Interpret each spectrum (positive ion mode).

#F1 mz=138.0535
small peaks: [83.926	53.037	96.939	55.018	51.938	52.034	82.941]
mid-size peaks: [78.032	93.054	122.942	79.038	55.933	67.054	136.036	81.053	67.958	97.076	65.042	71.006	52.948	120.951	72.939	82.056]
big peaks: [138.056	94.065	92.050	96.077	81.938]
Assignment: The ion is C7H8NO2+. Retention 0.8 min.

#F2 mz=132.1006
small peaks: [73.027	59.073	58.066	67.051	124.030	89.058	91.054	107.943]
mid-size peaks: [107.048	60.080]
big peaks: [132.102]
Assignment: Ion C6H14NO2+, likely [M+H]+ of C6H13NO2; structure open. Confidence 0.86. Retention 1.0 min.
Assigned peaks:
- m/z 58.066 C3H8N+
- m/z 60.080 C3H10N+
- m/z 73.027 C3H5O2+
- m/z 89.058 C4H9O2+
- m/z 132.102 precursor

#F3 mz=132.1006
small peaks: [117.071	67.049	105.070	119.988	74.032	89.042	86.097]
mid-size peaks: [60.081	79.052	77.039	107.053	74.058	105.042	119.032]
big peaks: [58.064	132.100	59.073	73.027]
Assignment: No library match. Tentative formulas, best first: C6H14NO2+ (score 0.59, explains 56%). Top candidate: [M+H]+ of C6H13NO2. If C6H14NO2+: main product ions: 79.052 C6H7+, 73.027 C3H5O2+, 60.081 C3H10N+, 58.064 C3H8N+. Losses from the precursor: C3H9N to 73.027. Retention 1.0 min.

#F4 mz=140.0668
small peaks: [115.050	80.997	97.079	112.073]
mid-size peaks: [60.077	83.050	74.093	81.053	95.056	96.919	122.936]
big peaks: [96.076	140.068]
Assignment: Tentative composition C5H11NNaO2+. This scan alone may not settle the call. Retention 1.0 min.

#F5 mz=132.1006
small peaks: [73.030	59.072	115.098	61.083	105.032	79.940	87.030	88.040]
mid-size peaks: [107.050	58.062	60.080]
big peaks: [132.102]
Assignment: Ion C6H14NO2+, likely [M+H]+ of C6H13NO2; structure open. Retention 1.1 min.

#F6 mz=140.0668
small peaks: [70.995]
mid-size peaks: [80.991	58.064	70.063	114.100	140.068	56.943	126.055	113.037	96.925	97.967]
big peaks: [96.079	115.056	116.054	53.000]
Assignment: Tentative composition C5H11NNaO2+. This scan alone may not settle the call. Confidence 0.85. Retention 1.1 min.
Assigned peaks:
- m/z 58.064 C3H8N+
- m/z 70.063 C4H8N+
- m/z 96.079 C4H11NNa+
- m/z 140.068 precursor

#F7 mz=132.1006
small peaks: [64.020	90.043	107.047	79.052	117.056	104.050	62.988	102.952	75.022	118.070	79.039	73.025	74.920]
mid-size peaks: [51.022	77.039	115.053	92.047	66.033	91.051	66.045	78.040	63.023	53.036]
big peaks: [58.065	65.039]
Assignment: Ion C6H14NO2+, likely [M+H]+ of C6H13NO2; structure open. This scan alone may not settle the call. Confidence 0.82. Retention 1.2 min.
Assigned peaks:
- m/z 51.022 C4H3+
- m/z 58.065 C3H8N+
- m/z 63.023 C5H3+
- m/z 65.039 C5H5+
- m/z 66.033 C4H4N+

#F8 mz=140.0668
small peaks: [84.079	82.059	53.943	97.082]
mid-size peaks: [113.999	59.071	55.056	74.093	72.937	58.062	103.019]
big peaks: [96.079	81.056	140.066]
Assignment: Ion C5H11NNaO2+, likely [M+Na]+ of C5H11NO2; structure open. This scan alone may not settle the call. Confidence 0.80. Retention 1.2 min.
Assigned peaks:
- m/z 96.079 C4H11NNa+
- m/z 140.066 precursor

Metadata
Source: Antarctic bacteria
Instrument: Agilent QTOF
This injection: medium: SCA; treatment: untreated control
Study: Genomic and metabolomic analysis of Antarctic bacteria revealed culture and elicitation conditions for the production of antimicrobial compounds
